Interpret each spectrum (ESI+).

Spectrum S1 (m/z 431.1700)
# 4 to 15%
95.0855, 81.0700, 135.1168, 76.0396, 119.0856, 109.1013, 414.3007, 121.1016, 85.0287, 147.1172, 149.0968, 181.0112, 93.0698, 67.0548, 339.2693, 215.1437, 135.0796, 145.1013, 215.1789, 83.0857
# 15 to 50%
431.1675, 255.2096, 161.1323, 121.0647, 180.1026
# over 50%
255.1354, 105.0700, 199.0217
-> Low-mass fragments fit 161.1323 C12H17+, 149.0968 C10H13O+, 147.1172 C11H15+, 145.1013 C11H13+, 135.1168 C10H15+, 121.1016 C9H13+, 119.0856 C9H11+, 109.1013 C8H13+, 105.0700 C8H9+, 95.0855 C7H11+, 93.0698 C7H9+, 85.0287 C4H5O2+, 83.0857 C6H11+, 81.0700 C6H9+, 76.0396 C2H6NO2+, 67.0548 C5H7+. Eluted at 266 s.

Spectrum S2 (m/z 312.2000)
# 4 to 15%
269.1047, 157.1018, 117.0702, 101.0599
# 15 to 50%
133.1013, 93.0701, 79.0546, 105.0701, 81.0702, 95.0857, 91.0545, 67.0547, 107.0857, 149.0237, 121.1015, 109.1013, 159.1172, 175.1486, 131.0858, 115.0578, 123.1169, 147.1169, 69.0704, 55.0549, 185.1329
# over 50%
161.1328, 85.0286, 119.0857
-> Tentative composition C17H30NO2S+. Eluted at 263 s.
Assigned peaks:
- 55.0549: C4H7+
- 67.0547: C5H7+
- 69.0704: C5H9+
- 79.0546: C6H7+
- 81.0702: C6H9+
- 85.0286: C4H5O2+
- 91.0545: C7H7+
- 93.0701: C7H9+
- 95.0857: C7H11+
- 101.0599: C5H9O2+
- 105.0701: C8H9+
- 107.0857: C8H11+
- 109.1013: C8H13+
- 115.0578: C6H11S+
- 117.0702: C9H9+
- 119.0857: C9H11+
- 121.1015: C9H13+
- 123.1169: C9H15+
- 131.0858: C10H11+
- 133.1013: C10H13+
- 147.1169: C11H15+
- 157.1018: C12H13+
- 159.1172: C12H15+
- 161.1328: C12H17+
- 175.1486: C13H19+
- 185.1329: C14H17+

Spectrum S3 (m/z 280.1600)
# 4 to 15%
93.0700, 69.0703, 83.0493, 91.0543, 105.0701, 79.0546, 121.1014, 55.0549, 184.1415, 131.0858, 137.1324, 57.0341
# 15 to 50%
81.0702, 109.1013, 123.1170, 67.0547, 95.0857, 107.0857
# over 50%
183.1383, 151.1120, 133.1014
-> Low-mass fragments fit 79.0546 C6H7+, 69.0703 C5H9+, 67.0547 C5H7+. Eluted at 255 s.

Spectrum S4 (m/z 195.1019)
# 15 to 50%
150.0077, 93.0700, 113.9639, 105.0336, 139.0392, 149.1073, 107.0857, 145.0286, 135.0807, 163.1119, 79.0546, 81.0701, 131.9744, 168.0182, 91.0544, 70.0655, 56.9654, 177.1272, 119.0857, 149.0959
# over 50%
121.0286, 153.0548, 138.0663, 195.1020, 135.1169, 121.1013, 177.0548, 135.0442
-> Mass differences fit C3H6 to 153.0548, C4H8 to 139.0392, C2H4O2 to 135.0807, C2H2O3 to 121.1013. Low-mass fragments fit 163.1119 C11H15O+, 153.0548 C8H9O3+, 149.1073 C9H13N2+, 139.0392 C7H7O3+, 138.0663 C6H8N3O+, 135.1169 C10H15+, 135.0807 C9H11O+, 121.1013 C9H13+, 119.0857 C9H11+, 107.0857 C8H11+, 93.0700 C7H9+, 91.0544 C7H7+, 81.0701 C6H9+, 79.0546 C6H7+, 70.0655 C4H8N+. Commonly read as 91.0544 (benzyl or tropylium), 70.0655 (proline immonium), though other structures fit. Eluted at 254 s.

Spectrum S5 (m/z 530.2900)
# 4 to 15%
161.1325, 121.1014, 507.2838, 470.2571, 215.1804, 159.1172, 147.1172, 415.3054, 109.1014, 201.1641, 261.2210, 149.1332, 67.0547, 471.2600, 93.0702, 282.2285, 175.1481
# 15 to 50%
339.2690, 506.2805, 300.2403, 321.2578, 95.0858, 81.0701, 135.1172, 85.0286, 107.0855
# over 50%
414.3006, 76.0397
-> Low-mass fragments fit 161.1325 C12H17+, 159.1172 C12H15+, 149.1332 C11H17+, 147.1172 C11H15+, 135.1172 C10H15+, 121.1014 C9H13+, 109.1014 C8H13+, 107.0855 C8H11+, 95.0858 C7H11+, 93.0702 C7H9+, 85.0286 C4H5O2+, 81.0701 C6H9+, 76.0397 C2H6NO2+, 67.0547 C5H7+. Eluted at 245 s.

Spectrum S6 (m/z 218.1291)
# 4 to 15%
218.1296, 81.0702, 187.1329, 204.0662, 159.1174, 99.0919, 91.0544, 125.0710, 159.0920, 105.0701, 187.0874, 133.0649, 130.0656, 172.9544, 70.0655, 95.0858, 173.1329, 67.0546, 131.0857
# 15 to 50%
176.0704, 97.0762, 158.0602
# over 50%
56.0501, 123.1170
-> Likely Noramidopyrine, CNc1c(C)n(C)n(-c2ccccc2)c1=O (C12H15N3O, [M+H]+). Eluted at 244 s.
Candidates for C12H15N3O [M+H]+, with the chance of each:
- 0.71 Noramidopyrine, CNc1c(C)n(C)n(-c2ccccc2)c1=O
- 0.29 none of these
Assigned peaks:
- 56.0501: C3H6N+
- 67.0546: C5H7+
- 70.0655: C4H8N+
- 81.0702: C6H9+
- 91.0544: C7H7+
- 95.0858: C7H11+
- 97.0762: C5H9N2+
- 99.0919: C5H11N2+
- 105.0701: C8H9+
- 123.1170: C9H15+
- 125.0710: C6H9N2O+
- 130.0656: C9H8N+
- 131.0857: C10H11+
- 133.0649: C9H9O+
- 158.0602: C10H8NO+
- 159.0920: C10H11N2+
- 187.0874: C11H11N2O+
- 218.1296: precursor

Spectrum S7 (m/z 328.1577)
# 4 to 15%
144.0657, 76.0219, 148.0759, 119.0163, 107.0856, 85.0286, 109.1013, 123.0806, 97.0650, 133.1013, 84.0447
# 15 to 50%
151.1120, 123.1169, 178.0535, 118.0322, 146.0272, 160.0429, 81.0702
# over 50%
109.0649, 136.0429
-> Candidate ion formulas, none certain: C16H26NO4S+ (score 0.85, explains 100%). The first would be C16H25NO4S as [M+H]+. Assuming C16H26NO4S+: fragment formulas: 178.0535 C6H12NO3S+, 160.0429 C6H10NO2S+, 151.1120 C10H15O+, 148.0759 C9H10NO+, 146.0272 C5H8NO2S+, 144.0657 C6H10NO3+, 136.0429 C4H10NO2S+, 133.1013 C10H13+, 123.1169 C9H15+, 123.0806 C8H11O+, 119.0163 C4H7O2S+, 118.0322 C4H8NOS+, 109.1013 C8H13+, 109.0649 C7H9O+, 107.0856 C8H11+, 97.0650 C6H9O+, 85.0286 C4H5O2+, 84.0447 C4H6NO+, 81.0702 C6H9+, 76.0219 C2H6NS+. Eluted at 220 s.

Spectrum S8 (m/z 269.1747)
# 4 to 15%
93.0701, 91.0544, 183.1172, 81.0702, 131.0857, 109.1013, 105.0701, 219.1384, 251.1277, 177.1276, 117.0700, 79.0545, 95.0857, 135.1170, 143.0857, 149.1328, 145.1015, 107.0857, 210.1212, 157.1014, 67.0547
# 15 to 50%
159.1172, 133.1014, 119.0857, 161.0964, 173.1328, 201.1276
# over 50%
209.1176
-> Likely formula C15H24O4 ([M+H]+, ion C15H25O4+). Eluted at 236 s.
Assigned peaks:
- 67.0547: C5H7+
- 79.0545: C6H7+
- 81.0702: C6H9+
- 91.0544: C7H7+
- 93.0701: C7H9+
- 95.0857: C7H11+
- 105.0701: C8H9+
- 107.0857: C8H11+
- 109.1013: C8H13+
- 117.0700: C9H9+
- 119.0857: C9H11+
- 131.0857: C10H11+
- 133.1014: C10H13+
- 135.1170: C10H15+
- 143.0857: C11H11+
- 145.1015: C11H13+
- 149.1328: C11H17+
- 157.1014: C12H13+
- 159.1172: C12H15+
- 173.1328: C13H17+
- 177.1276: C12H17O+
- 183.1172: C14H15+
- 201.1276: C14H17O+
- 209.1176: C12H17O3+
- 219.1384: C14H19O2+

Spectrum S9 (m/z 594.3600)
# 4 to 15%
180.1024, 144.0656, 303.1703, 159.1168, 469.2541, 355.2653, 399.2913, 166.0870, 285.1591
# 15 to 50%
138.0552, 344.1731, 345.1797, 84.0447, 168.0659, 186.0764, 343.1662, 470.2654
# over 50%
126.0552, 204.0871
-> Low-mass fragments fit 168.0659 C8H10NO3+, 159.1168 C12H15+, 144.0656 C6H10NO3+, 138.0552 C7H8NO2+, 126.0552 C6H8NO2+, 84.0447 C4H6NO+. Commonly read as 84.0447 (glutamate or glutamine fragment), though other structures fit. Eluted at 226 s.

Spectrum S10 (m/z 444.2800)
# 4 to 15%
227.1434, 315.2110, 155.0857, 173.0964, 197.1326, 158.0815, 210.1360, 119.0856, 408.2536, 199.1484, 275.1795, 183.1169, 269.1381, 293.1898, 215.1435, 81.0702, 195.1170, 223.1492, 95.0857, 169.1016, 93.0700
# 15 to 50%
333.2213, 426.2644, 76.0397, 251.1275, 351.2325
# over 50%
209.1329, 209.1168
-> Low-mass fragments fit 158.0815 C7H12NO3+, 155.0857 C12H11+, 119.0856 C9H11+, 76.0397 C2H6NO2+. Eluted at 234 s.

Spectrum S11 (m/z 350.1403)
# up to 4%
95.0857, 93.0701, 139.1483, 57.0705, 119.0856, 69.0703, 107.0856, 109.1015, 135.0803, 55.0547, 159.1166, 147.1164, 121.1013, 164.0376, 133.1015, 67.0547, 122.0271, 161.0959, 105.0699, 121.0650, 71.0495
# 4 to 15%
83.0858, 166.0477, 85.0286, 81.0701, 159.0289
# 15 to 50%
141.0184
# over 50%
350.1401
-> Low-mass fragments fit 159.1166 C12H15+, 147.1164 C11H15+, 139.1483 C10H19+, 133.1015 C10H13+, 121.1013 C9H13+, 121.0650 C8H9O+, 119.0856 C9H11+, 109.1015 C8H13+, 107.0856 C8H11+, 105.0699 C8H9+, 95.0857 C7H11+, 93.0701 C7H9+, 85.0286 C4H5O2+, 83.0858 C6H11+, 81.0701 C6H9+, 71.0495 C4H7O+, 69.0703 C5H9+, 67.0547 C5H7+, 57.0705 C4H9+, 55.0547 C4H7+. Candidate ion formulas, none certain: C16H25NNaO4S+ (score 0.11, explains 100%). Eluted at 220 s.

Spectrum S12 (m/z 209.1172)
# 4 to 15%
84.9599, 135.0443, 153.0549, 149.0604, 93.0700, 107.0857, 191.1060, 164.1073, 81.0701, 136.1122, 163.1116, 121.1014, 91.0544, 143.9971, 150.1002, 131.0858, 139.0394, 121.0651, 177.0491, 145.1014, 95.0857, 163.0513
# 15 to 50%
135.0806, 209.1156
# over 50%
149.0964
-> Likely formula C12H16O3 ([M+H]+, ion C12H17O3+). Eluted at 224 s.
Assigned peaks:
- 81.0701: C6H9+
- 91.0544: C7H7+
- 93.0700: C7H9+
- 95.0857: C7H11+
- 107.0857: C8H11+
- 121.0651: C8H9O+
- 121.1014: C9H13+
- 131.0858: C10H11+
- 135.0443: C8H7O2+
- 135.0806: C9H11O+
- 139.0394: C7H7O3+
- 145.1014: C11H13+
- 149.0604: C9H9O2+
- 149.0964: C10H13O+
- 153.0549: C8H9O3+
- 163.1116: C11H15O+
- 191.1060: C12H15O2+
- 209.1156: precursor

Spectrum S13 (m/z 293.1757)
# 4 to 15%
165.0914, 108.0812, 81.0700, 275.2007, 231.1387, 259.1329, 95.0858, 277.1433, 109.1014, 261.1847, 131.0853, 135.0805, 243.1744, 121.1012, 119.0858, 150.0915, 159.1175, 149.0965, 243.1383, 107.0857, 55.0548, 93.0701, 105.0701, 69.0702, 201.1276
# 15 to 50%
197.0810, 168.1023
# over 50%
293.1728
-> Low-mass fragments fit 159.1175 C12H15+, 149.0965 C10H13O+, 135.0805 C9H11O+, 131.0853 C10H11+, 121.1012 C9H13+, 119.0858 C9H11+, 109.1014 C8H13+, 108.0812 C7H10N+, 107.0857 C8H11+, 105.0701 C8H9+, 95.0858 C7H11+, 93.0701 C7H9+, 81.0700 C6H9+, 69.0702 C5H9+, 55.0548 C4H7+. Eluted at 267 s.

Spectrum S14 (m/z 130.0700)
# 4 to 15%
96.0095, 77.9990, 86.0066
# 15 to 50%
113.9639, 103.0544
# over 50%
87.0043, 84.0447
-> Unknown. Eluted at 239 s.

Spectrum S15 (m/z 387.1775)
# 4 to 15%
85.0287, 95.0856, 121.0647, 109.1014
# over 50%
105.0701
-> Low-mass fragments fit 109.1014 C8H13+, 105.0701 C8H9+, 95.0856 C7H11+, 85.0287 C4H5O2+. Candidate ion formulas, none certain: C17H27N2O8+ (score 0.29, explains 97%); C18H31N2O3S2+ (score 0.27, explains 97%). Eluted at 267 s.

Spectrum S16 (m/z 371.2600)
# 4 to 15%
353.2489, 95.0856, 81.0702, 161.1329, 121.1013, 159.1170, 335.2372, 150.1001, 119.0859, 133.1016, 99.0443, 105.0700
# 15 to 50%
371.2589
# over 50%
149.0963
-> Likely 3-oxochola-4,6-dien-24-oate, CC(CCC(=O)O)C1CCC2C3C=CC4=CC(=O)CCC4(C)C3CCC12C (C24H34O3, [M+H]+). Likely class: Steroids and steroid derivatives. Eluted at 257 s.
Candidates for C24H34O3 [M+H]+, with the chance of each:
- 0.81 3-oxochola-4,6-dien-24-oate, CC(CCC(=O)O)C1CCC2C3C=CC4=CC(=O)CCC4(C)C3CCC12C
- 0.19 none of these
Assigned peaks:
- 81.0702: C6H9+
- 95.0856: C7H11+
- 99.0443: C5H7O2+
- 105.0700: C8H9+
- 119.0859: C9H11+
- 121.1013: C9H13+
- 133.1016: C10H13+
- 149.0963: C10H13O+
- 159.1170: C12H15+
- 161.1329: C12H17+
- 335.2372: C24H31O+
- 353.2489: C24H33O2+
- 371.2589: precursor

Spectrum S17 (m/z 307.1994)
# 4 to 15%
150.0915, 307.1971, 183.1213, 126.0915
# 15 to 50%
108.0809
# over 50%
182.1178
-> Low-mass fragments fit 126.0915 C7H12NO+, 108.0809 C7H10N+. Eluted at 242 s.

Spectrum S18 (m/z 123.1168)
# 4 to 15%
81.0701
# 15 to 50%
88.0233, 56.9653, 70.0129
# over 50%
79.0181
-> Tentative composition C9H15+. Much of the strong signal is not assigned to this ion. Eluted at 243 s.

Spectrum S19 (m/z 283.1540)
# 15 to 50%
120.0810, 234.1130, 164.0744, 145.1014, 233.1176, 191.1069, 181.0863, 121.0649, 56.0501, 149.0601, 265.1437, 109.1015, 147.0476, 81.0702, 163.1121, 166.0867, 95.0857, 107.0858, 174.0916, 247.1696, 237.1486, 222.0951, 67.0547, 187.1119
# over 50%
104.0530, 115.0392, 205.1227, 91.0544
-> Mass differences fit H2O to 265.1437, CH2O2 to 237.1486. Low-mass fragments fit 163.1121 C11H15O+, 145.1014 C11H13+, 121.0649 C8H9O+, 120.0810 C8H10N+, 115.0392 C5H7O3+, 109.1015 C8H13+, 107.0858 C8H11+, 95.0857 C7H11+, 91.0544 C7H7+, 81.0702 C6H9+, 67.0547 C5H7+, 56.0501 C3H6N+. Commonly read as 120.0810 (phenylalanine immonium), 91.0544 (benzyl or tropylium), though other structures fit. Eluted at 224 s.

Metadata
Species: Homo sapiens
Instrument: Q Exactive
Study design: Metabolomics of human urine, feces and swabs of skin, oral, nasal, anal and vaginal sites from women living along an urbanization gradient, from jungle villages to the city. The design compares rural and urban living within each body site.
Extract: methanol
Material: urine
Method: C18 positive ESI, Q Exactive
Clinical group: healthy
Study: Amerindians UrbanizationGradient
Tags: feces, urine, skin, urban
